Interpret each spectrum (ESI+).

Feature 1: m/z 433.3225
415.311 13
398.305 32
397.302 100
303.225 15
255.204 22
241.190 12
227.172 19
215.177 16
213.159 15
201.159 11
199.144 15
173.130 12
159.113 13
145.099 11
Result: Precursor loses H2O to 415.311, 2 H2O to 397.302. tR 383 s.

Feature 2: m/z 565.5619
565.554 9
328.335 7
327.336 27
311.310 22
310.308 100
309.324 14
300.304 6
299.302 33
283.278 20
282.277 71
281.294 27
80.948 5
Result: The ion is C36H73N2O2+. tR 529 s.

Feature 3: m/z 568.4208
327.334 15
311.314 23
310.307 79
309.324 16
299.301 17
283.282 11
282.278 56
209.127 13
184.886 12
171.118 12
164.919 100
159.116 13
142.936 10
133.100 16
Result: Tentative composition C32H58NO7+. Much of the strong signal is not assigned to this ion. tR 539 s.

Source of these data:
Sample origin: Homo sapiens
Mass spectrometer: maXis
Preparation in this study: Feces extracted in 50% MeOH with sulfamethazine, diluted 10x, C18 reversed-phase UHPLC on a Bruker maXis Impact QTOF.
Material: feces
Treatment: no buffer
Clinical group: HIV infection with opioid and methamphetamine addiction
Method: C18 RP-UHPLC, Bruker maXis Impact
Extract: 50% methanol
Study: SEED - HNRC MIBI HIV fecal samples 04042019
